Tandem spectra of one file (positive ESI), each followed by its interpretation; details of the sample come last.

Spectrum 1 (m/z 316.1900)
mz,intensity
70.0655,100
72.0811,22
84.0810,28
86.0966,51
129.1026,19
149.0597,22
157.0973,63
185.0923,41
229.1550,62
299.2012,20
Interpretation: By mass alone: 129.1026 C6H13N2O+, 86.0966 C5H12N+, 84.0810 C5H10N+, 72.0811 C4H10N+, 70.0655 C4H8N+. Retention 83 s.

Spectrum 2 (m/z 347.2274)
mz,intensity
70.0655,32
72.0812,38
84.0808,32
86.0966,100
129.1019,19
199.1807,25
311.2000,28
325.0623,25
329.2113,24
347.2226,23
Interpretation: By mass alone: 86.0966 C5H12N+, 84.0808 C5H10N+, 72.0812 C4H10N+, 70.0655 C4H8N+. Retention 84 s.

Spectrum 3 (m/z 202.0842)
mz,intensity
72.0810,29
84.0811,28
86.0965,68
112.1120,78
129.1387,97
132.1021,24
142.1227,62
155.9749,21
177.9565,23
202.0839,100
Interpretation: Ion formula probably C10H13NNaO2+. Another ion of the same compound would help confirm this. Some main peaks are unassigned, so the spectrum may be mixed. Retention 86 s.

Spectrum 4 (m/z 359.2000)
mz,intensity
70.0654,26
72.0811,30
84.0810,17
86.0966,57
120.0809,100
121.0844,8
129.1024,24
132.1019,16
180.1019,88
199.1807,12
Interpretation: Possibly a dimer of the ion at 180.1019. By mass alone: 120.0809 C8H10N+, 86.0966 C5H12N+, 84.0810 C5H10N+, 72.0811 C4H10N+, 70.0654 C4H8N+. Ranked ion formulas (unconfirmed): C17H31N2O4S+ (90% of fragment height). Retention 86 s.

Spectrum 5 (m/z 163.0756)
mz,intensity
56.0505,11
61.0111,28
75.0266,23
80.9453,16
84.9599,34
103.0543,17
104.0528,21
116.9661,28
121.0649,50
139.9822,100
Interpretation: Ion formula probably C10H11O2+. Some main peaks are unassigned, so the spectrum may be mixed. Retention 87 s.

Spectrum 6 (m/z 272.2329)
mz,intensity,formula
70.0654,45,C4H8N+
72.0812,39,C4H10N+
84.0445,15,C4H6NO+ (loss of C10H24N2O)
84.0810,48,C5H10N+ (loss of C9H20N2O2)
86.0966,78,C5H12N+ (loss of C9H18N2O2)
129.1023,43,C6H13N2O+ (loss of C8H17NO)
130.0864,15,C6H12NO2+ (loss of C8H18N2)
142.1228,100,C8H16NO+ (loss of C6H14N2O)
147.1133,16,C6H15N2O2+ (loss of C8H15N)
272.2335,79,C14H30N3O2+ precursor
Interpretation: Likely formula C14H29N3O2 ([M+H]+, ion C14H30N3O2+). Estimated probability 0.74. Retention 87 s.

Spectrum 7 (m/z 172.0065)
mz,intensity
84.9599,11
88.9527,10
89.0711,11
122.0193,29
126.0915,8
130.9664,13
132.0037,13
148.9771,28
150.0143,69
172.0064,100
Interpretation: Ion formula probably C6H6NO3S+. Some main peaks are unassigned, so the spectrum may be mixed. Retention 91 s.

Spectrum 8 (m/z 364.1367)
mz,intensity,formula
57.0704,15,C4H9+
70.0656,12,C4H8N+
72.0811,9,C4H10N+
86.0965,11,C5H12N+
143.0316,17,C4H8NaO4+
149.0237,12,C8H5O3+
202.0841,15,C10H13NNaO2+ (loss of C6H10O5)
244.0945,54,C12H15NNaO3+ (loss of C4H8O4)
309.1799,9,
364.1370,100,C16H23NNaO7+ precursor
Interpretation: Ion formula probably C16H23NNaO7+. Estimated probability 0.57. Retention 91 s.

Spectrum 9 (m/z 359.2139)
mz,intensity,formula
70.0655,65,C4H8N+
72.0811,57,C4H10N+
84.0810,32,C5H10N+
86.0966,100,C5H12N+
100.0757,48,C5H10NO+
129.1022,35,C6H13N2O+
143.1181,48,C7H15N2O+
173.0092,36,
189.1235,33,C8H17N2O3+ (loss of C8H14N2S)
359.2132,88,C16H31N4O3S+ precursor
Interpretation: Ion formula probably C16H31N4O3S+. Estimated probability 0.64. Retention 93 s.

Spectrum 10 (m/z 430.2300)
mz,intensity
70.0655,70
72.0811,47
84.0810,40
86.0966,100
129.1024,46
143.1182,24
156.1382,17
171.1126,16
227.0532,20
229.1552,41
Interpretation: By mass alone: 143.1182 C7H15N2O+, 86.0966 C5H12N+, 84.0810 C5H10N+, 72.0811 C4H10N+, 70.0655 C4H8N+. Retention 96 s.

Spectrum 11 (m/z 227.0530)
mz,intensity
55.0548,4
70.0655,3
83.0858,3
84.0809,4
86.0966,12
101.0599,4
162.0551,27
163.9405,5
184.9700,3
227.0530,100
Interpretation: By mass alone: 55.0548 C4H7+. Retention 96 s.

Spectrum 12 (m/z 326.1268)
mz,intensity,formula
104.0529,46,C4H10NS+
132.0656,28,C5H10NO3+ (loss of C7H14O4S)
146.0634,36,C6H12NOS+ (loss of C6H12O6)
147.0475,78,C6H11O2S+ (loss of C6H13NO5)
164.0740,100,C6H14NO2S+ (loss of C6H10O5)
206.0846,49,C8H16NO3S+ (loss of C4H8O4)
207.1128,44,
261.0068,31,
290.1054,54,C12H20NO5S+ (loss of 2 H2O)
309.0103,22,
Interpretation: Likely formula C12H23NO7S ([M+H]+, ion C12H24NO7S+). Estimated probability 0.83. Retention 98 s.

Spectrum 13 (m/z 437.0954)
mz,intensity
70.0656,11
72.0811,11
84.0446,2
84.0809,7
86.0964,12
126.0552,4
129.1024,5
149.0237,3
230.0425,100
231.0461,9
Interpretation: By mass alone: 86.0964 C5H12N+, 84.0809 C5H10N+, 72.0811 C4H10N+, 70.0656 C4H8N+. Ranked ion formulas (unconfirmed): C15H22N2O11P+ (97% of fragment height). Retention 99 s.

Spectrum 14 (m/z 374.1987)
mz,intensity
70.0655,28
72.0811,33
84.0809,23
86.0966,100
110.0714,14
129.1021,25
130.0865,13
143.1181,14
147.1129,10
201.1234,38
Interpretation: By mass alone: 147.1129 C6H15N2O2+, 86.0966 C5H12N+, 84.0809 C5H10N+, 72.0811 C4H10N+, 70.0655 C4H8N+. Retention 100 s.

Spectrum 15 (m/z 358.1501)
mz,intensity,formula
70.0655,17,C4H8N+
86.0966,25,C5H12N+
136.0757,53,C8H10NO+
137.0598,57,C8H9O2+
147.0441,22,C9H7O2+
178.0863,45,C10H12NO2+ (loss of C6H12O6)
179.0704,100,C10H11O3+ (loss of C6H13NO5)
196.0969,94,C10H14NO3+ (loss of C6H10O5)
238.1075,55,C12H16NO4+ (loss of C4H8O4)
322.1284,39,C16H20NO6+ (loss of 2 H2O)
Interpretation: Ion formula probably C16H24NO8+. Estimated probability 0.83. Retention 100 s.

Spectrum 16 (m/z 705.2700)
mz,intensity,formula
84.0810,8,C5H10N+
130.0653,27,C9H8N+
132.0808,8,C9H10N+
138.0551,20,C7H8NO2+
159.0919,100,C10H11N2+
170.0606,10,
188.0701,17,C11H10NO2+
285.1228,17,
314.1013,25,
332.1131,18,
Interpretation: Ion formula probably C35H41N6O8S+. Estimated probability 0.75. Retention 100 s.

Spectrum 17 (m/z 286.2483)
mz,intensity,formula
70.0655,15,C4H8N+
72.0811,8,C4H10N+
84.0810,11,C5H10N+
86.0966,28,C5H12N+
116.0706,22,C5H10NO2+ (loss of C10H22N2)
128.1070,100,C7H14NO+ (loss of C8H18N2O)
129.1105,7,
134.0964,10,C9H12N+ (loss of C6H20N2O2)
142.1228,8,C8H16NO+ (loss of C7H16N2O)
286.2486,80,C15H32N3O2+ precursor
Interpretation: Likely formula C15H31N3O2 ([M+H]+, ion C15H32N3O2+). A better scan would help confirm this. Estimated probability 0.78. Retention 102 s.
Chance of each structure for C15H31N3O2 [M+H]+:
  CCCC(=O)NCCCCNCCCNC(=O)CCC (in silico) (8%)
  CC(C)C(=O)NCCCCNCCCNC(=O)C(C)C (in silico) (5%)
  none of these (87%)

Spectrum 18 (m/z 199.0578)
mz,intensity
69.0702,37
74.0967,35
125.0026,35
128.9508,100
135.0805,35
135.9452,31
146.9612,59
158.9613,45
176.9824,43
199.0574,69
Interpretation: By mass alone: 69.0702 C5H9+. Retention 106 s.

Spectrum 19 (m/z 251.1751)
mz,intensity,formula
71.0859,9,C5H11+ (loss of C9H12N2O2)
86.0602,9,C4H8NO+ (loss of C10H15NO)
86.0966,13,C5H12N+ (loss of C9H11NO2)
120.0808,56,C8H10N+ (loss of C6H13NO2)
135.0916,17,C8H11N2+ (loss of C6H12O2)
146.0602,8,
163.0868,28,C9H11N2O+ (loss of C5H12O)
181.0972,25,C9H13N2O2+ (loss of C5H10)
185.0485,7,
251.1755,100,C14H23N2O2+ precursor
Interpretation: Composition C14H23N2O2+; not identified further. A better scan would help confirm this. Estimated probability 0.96. Retention 111 s.

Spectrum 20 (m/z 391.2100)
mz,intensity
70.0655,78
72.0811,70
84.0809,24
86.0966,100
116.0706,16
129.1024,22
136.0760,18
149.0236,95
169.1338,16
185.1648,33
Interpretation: By mass alone: 116.0706 C5H10NO2+, 86.0966 C5H12N+, 84.0809 C5H10N+, 72.0811 C4H10N+, 70.0655 C4H8N+. Retention 113 s.

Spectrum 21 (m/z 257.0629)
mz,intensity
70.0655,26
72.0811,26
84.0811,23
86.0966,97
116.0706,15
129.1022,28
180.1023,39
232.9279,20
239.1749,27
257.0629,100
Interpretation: Unknown. Retention 118 s.

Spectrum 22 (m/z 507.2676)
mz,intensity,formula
70.0655,64,C4H8N+
72.0811,100,C4H10N+
84.0808,26,C5H10N+
86.0966,78,C5H12N+
129.1022,29,C6H13N2O+
136.0756,24,C8H10NO+
186.1243,42,C8H16N3O2+
214.1187,20,C9H16N3O3+
228.1349,30,C10H18N3O3+
256.1291,21,C11H18N3O4+
Interpretation: Ion formula probably C21H39N4O10+. Another ion of the same compound would help confirm this. Estimated probability 0.76. Retention 122 s.

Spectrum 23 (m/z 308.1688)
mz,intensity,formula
85.0286,18,C4H5O2+
86.0966,87,C5H12N+
128.1071,82,C7H14NO+ (loss of C6H12O6)
146.1176,100,C7H16NO2+ (loss of C6H10O5)
166.0864,12,C9H12NO2+ (loss of C4H14O5)
183.1127,31,
188.1282,67,C9H18NO3+ (loss of C4H8O4)
212.1282,14,C11H18NO3+ (loss of C2H8O4)
224.1284,11,C12H18NO3+ (loss of CH8O4)
272.1491,43,C13H22NO5+ (loss of 2 H2O)
Interpretation: Ion formula probably C13H26NO7+. Estimated probability 0.67. Retention 122 s.

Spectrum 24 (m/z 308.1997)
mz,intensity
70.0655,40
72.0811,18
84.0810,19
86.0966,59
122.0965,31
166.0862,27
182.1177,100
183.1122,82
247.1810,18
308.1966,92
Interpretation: By mass alone: 122.0965 C8H12N+, 86.0966 C5H12N+, 84.0810 C5H10N+, 72.0811 C4H10N+, 70.0655 C4H8N+. Retention 125 s.

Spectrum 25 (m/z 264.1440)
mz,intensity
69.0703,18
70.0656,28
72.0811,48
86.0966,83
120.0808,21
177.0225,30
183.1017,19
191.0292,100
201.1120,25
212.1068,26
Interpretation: By mass alone: 86.0966 C5H12N+, 72.0811 C4H10N+, 70.0656 C4H8N+, 69.0703 C5H9+. Retention 128 s.

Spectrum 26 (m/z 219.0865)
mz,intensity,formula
55.0547,19,C4H7+ (loss of C5H8O6)
83.0493,17,C5H7O+ (loss of C4H8O5)
101.0598,100,C5H9O2+ (loss of C4H6O4)
102.0630,6,
111.0441,80,C6H7O2+ (loss of C3H8O4)
129.0546,85,C6H9O3+ (loss of C3H6O3)
130.0580,6,
147.0652,56,C6H11O4+ (loss of C3H4O2)
160.0758,11,
202.0862,11,
Interpretation: Likely formula C9H14O6 ([M+H]+, ion C9H15O6+). Estimated probability 0.87. Retention 128 s.

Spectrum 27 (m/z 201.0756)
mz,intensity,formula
55.0548,19,C4H7+ (loss of C5H6O5)
83.0494,17,C5H7O+ (loss of C4H6O4)
101.0598,100,C5H9O2+ (loss of C4H4O3)
102.0631,6,
111.0442,66,C6H7O2+ (loss of C3H6O3)
112.0475,4,
129.0547,52,C6H9O3+ (loss of C3H4O2)
130.0581,3,
147.0653,27,C6H11O4+ (loss of C3H2O)
160.0758,6,
Interpretation: Ion formula probably C9H13O5+. Estimated probability 0.75. Retention 128 s.
Chance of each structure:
  6-oxo-6-prop-2-enoyloxyhexanoic acid, C=CC(=O)OC(=O)CCCCC(=O)O as [M+H]+ (13%)
  6-(2-hydroxypropanoyloxy)-6-oxohexanoic acid, CC(O)C(=O)OC(=O)CCCCC(=O)O as [M+H-H2O]+ (6%)
  none of these (81%)

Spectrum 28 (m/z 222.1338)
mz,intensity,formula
69.0703,36,C5H9+ (loss of C4H11NO5)
70.0736,2,
73.0651,5,C4H9O+ (loss of C5H11NO4)
97.0649,11,C6H9O+ (loss of C3H11NO4)
115.0754,100,C6H11O2+ (loss of C3H9NO3)
116.0787,8,
Interpretation: Ion formula probably C9H20NO5+. Estimated probability 0.82. Retention 129 s.

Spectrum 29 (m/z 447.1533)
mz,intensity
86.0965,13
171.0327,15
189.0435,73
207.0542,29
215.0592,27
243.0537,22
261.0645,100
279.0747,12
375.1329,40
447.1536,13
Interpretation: By mass alone: 86.0965 C5H12N+. Retention 130 s.

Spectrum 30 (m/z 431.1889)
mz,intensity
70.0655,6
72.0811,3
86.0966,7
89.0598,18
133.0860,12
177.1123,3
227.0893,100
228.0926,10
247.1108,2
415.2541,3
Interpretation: By mass alone: 89.0598 C4H9O2+, 86.0966 C5H12N+, 70.0655 C4H8N+. Retention 130 s.

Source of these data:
Source: Rattus norvegicus
Instrument: Q Exactive
Material: feces
Dataset: ONR RatStudy
